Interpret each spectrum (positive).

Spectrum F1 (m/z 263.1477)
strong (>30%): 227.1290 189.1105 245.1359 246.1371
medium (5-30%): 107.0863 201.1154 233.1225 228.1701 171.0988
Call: C12H23O6+; most likely C12H22O6 as [M+H]+. No structure assigned. Likely class: Hydroxy acids and derivatives. This scan alone may not settle the call. Estimated probability 0.91. RT = 3.2 min.
Assigned peaks: 107.0863: C8H11+; 189.1105: C9H17O4+ loss of C3H6O2; 227.1290: C12H19O4+ loss of 2 H2O

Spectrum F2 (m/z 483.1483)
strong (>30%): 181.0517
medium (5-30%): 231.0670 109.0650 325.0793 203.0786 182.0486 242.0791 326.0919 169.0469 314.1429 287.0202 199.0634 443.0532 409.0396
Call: Tentative composition C22H27O12+. Another ion of the same compound would help confirm this. Some main peaks are unassigned, so the spectrum may be mixed. RT = 3.1 min

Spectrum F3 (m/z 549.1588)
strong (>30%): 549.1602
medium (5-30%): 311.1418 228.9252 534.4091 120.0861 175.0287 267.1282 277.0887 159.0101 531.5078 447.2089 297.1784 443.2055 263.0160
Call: Tentative composition C24H30NaO13+. This scan alone may not settle the call. RT = 3.4 min

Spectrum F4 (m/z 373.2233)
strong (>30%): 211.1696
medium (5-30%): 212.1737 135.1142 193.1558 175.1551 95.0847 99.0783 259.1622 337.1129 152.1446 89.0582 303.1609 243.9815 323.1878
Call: C19H33O7+; most likely C19H32O7 as [M+H]+. No structure assigned. Estimated probability 0.87. RT = 3.3 min.
Assigned peaks: 95.0847: C7H11+; 211.1696: C13H23O2+; 303.1609: C18H23O4+ loss of CH10O3

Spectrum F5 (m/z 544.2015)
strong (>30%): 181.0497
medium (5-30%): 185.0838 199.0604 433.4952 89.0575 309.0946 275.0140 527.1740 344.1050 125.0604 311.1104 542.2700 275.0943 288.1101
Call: Tentative composition C24H34NO13+. Estimated probability 0.85. RT = 3.4 min.
Assigned peaks: 125.0604: C7H9O2+; 181.0497: C9H9O4+; 185.0838: C12H11NO+•; 199.0604: C9H11O5+; 309.0946: C15H17O7+; 311.1104: C15H19O7+; 527.1740: C24H31O13+ loss of NH3

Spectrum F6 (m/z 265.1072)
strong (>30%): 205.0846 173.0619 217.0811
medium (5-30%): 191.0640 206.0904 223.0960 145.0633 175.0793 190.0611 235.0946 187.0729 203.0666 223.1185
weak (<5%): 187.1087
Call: Composition C14H17O5+; not identified further. This scan alone may not settle the call. Estimated probability 0.98. RT = 3.2 min.
Assigned peaks: 190.0611: C11H10O3+•; 205.0846: C12H13O3+ loss of C2H4O2; 223.0960: C12H15O4+ loss of C2H2O; 235.0946: C13H15O4+ loss of CH2O

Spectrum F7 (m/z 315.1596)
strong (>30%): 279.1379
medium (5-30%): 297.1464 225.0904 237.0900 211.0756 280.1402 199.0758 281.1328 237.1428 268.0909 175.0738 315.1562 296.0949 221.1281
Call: C19H23O4+; most likely C19H22O4 as [M+H]+. No structure assigned. This scan alone may not settle the call. Estimated probability 0.75. RT = 2.9 min.
Assigned peaks: 199.0758: C13H11O2+; 211.0756: C14H11O2+; 225.0904: C15H13O2+ loss of C4H10O2; 237.0900: C16H13O2+ loss of C3H10O2; 279.1379: C19H19O2+ loss of 2 H2O; 297.1464: C19H21O3+ loss of H2O; 315.1562: C19H23O4+ precursor

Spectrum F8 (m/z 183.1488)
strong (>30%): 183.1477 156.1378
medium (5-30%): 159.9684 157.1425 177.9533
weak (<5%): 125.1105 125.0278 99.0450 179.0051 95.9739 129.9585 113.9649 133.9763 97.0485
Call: C10H19N2O+; most likely C10H18N2O as [M+H]+. No structure assigned. This scan alone may not settle the call. Estimated probability 0.91. RT = 3.4 min.
Assigned peaks: 156.1378: C9H18NO+ loss of HCN; 183.1477: C10H19N2O+ precursor

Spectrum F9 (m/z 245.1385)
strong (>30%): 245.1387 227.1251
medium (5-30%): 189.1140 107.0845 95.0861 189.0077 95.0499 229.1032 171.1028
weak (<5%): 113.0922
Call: Tentative composition C12H21O5+. RT = 3.2 min

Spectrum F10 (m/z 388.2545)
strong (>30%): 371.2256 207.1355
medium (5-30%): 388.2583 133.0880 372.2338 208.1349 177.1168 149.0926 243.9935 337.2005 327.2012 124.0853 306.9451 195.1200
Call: Composition C16H38NO9+; not identified further. This scan alone may not settle the call. Estimated probability 0.97. RT = 2.6 min.
Assigned peaks: 327.2012: C14H31O8+ loss of C2H7NO; 371.2256: C16H35O9+ loss of NH3; 388.2583: C16H38NO9+ precursor

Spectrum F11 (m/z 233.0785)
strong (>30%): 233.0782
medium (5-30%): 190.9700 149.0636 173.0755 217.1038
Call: Tentative composition C11H14NaO4+. This scan alone may not settle the call. RT = 3.4 min

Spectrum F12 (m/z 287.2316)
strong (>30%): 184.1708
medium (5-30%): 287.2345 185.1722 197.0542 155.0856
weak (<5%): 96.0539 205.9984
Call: C15H31N2O3+; most likely C15H30N2O3 as [M+H]+. No structure assigned. This scan alone may not settle the call. Estimated probability 0.76. RT = 3.4 min.
Assigned peaks: 155.0856: C12H11+; 184.1708: C11H22NO+; 287.2345: C15H31N2O3+ precursor

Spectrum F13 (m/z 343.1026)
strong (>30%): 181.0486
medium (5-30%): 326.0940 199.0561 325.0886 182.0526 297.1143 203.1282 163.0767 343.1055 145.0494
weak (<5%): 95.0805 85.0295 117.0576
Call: Composition C15H19O9+; not identified further. This scan alone may not settle the call. Estimated probability 0.95. RT = 3.1 min.
Assigned peaks: 85.0295: C4H5O2+; 145.0494: C6H9O4+; 181.0486: C9H9O4+; 343.1055: C15H19O9+ precursor
Ranked candidates for C15H20O10 [M+H-H2O]+: COc1cc(C(=O)OCC2OC(O)C(O)C(O)C2O)cc(OC)c1O 27%; Benzoic acid + 1O, 2MeO, O-Hex, COc1cc(C(=O)OC2OC(CO)C(O)C(O)C2O)cc(OC)c1O 6%; something else 67%

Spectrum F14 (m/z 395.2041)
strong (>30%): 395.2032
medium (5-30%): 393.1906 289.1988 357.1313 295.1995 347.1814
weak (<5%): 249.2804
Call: Composition C19H32NaO7+; not identified further. Another ion of the same compound would help confirm this. RT = 3.3 min

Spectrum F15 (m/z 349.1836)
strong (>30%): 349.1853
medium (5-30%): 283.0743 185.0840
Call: Composition C14H30NaO8+; not identified further. Another ion of the same compound would help confirm this. RT = 2.5 min

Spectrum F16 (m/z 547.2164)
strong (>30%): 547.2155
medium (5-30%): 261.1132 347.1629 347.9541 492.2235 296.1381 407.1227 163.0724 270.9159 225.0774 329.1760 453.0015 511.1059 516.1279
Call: Tentative composition C26H36NaO11+. Another ion of the same compound would help confirm this. RT = 3.1 min

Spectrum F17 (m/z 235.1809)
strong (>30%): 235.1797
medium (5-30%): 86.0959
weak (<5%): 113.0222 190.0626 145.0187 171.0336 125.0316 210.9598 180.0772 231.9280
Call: C14H23N2O+; most likely C14H22N2O as [M+H]+. No structure assigned. Estimated probability 0.75. RT = 2.5 min.
Assigned peaks: 86.0959: C5H12N+; 235.1797: C14H23N2O+ precursor

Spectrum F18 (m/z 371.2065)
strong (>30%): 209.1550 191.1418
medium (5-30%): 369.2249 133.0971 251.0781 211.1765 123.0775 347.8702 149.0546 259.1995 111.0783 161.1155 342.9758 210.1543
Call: Tentative composition C19H31O7+. Some main peaks are unassigned, so the spectrum may be mixed. RT = 3.2 min

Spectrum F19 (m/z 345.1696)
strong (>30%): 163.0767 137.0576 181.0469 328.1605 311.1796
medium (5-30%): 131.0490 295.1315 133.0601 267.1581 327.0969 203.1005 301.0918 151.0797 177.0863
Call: C20H25O5+; most likely C20H24O5 as [M+H]+. No structure assigned. Some main peaks are unassigned, so the spectrum may be mixed. RT = 3.1 min

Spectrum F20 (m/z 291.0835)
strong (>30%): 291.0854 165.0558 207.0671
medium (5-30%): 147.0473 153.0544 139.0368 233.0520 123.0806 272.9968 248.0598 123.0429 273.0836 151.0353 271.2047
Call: Tentative composition C13H16NaO6+. RT = 2.3 min

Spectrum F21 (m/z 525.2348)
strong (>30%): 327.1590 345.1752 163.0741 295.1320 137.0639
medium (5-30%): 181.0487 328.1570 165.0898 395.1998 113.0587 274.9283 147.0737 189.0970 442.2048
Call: Tentative composition C26H37O11+. This scan alone may not settle the call. Some main peaks are unassigned, so the spectrum may be mixed. RT = 3.2 min

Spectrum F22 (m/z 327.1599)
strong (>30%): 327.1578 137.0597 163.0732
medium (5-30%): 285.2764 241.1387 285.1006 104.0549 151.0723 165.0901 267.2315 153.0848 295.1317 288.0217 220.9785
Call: Tentative composition C20H23O4+. Some main peaks are unassigned, so the spectrum may be mixed. RT = 3.1 min

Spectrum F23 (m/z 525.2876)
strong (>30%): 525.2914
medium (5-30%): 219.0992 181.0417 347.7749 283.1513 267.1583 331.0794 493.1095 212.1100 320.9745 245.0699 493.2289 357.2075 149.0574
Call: Tentative composition C22H46NaO12+. Another ion of the same compound would help confirm this. RT = 3.0 min

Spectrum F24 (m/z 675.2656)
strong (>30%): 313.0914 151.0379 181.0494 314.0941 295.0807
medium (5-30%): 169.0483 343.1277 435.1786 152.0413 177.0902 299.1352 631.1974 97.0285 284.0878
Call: Tentative composition C34H43O14+. Likely class: Lignan glycosides. Estimated probability 0.87. RT = 3.7 min.
Assigned peaks: 97.0285: C5H5O2+; 151.0379: C8H7O3+; 169.0483: C8H9O4+; 177.0902: C11H13O2+; 181.0494: C9H9O4+; 284.0878: C13H16O7+•; 295.0807: C14H15O7+; 299.1352: C11H23O9+; 313.0914: C14H17O8+; 314.0941: C21H14O3+•; 435.1786: C26H27O6+; 631.1974: C31H35O14+ loss of C3H8
Ranked candidates for C34H42O14 [M+H]+: COc1cc(CC(CO)C(CO)Cc2ccc(OC3OC(COC(=O)c4ccc(O)c(OC)c4)C(O)C(O)C3O)c(OC)c2)ccc1O 15%; something else 85%

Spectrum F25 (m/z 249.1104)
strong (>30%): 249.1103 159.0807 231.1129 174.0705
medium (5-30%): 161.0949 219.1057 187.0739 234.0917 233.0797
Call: Tentative composition C14H17O4+. This scan alone may not settle the call. RT = 2.8 min

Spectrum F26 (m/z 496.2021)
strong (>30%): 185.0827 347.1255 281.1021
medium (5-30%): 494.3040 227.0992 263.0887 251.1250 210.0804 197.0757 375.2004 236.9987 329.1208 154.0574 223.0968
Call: Tentative composition C20H34NO13+. RT = 2.5 min

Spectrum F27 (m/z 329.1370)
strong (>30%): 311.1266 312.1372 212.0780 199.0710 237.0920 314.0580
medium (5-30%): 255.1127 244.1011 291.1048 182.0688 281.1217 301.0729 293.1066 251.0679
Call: Composition C19H21O5+; not identified further. This scan alone may not settle the call. Some main peaks are unassigned, so the spectrum may be mixed. RT = 3.2 min

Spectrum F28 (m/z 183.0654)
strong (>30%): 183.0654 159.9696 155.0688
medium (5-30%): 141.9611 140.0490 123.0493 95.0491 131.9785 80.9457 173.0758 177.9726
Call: Composition C9H11O4+; not identified further. This scan alone may not settle the call. Some main peaks are unassigned, so the spectrum may be mixed. RT = 2.8 min

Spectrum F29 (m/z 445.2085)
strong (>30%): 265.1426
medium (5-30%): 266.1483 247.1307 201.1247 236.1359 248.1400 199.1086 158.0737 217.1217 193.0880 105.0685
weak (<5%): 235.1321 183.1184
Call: C21H33O10+; most likely C21H32O10 as [M+H]+. No structure assigned. This scan alone may not settle the call. Estimated probability 0.86. RT = 2.7 min.
Assigned peaks: 105.0685: C8H9+; 217.1217: C14H17O2+; 235.1321: C14H19O3+; 247.1307: C15H19O3+; 265.1426: C15H21O4+
Ranked candidates for C21H32O10 [M+H]+: dihydrophaseic acid 4-O-glucoside, CC(C=CC1(O)C2(C)COC1(C)CC(OC1OC(CO)C(O)C(O)C1O)C2)=CC(=O)O 34%; something else 66%

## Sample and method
Organism or sample type: Homo sapiens
Acquired on: maXis
Preparation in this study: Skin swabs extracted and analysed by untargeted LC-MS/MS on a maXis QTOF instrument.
Clinical group: healthy
Material: skin swab
Title: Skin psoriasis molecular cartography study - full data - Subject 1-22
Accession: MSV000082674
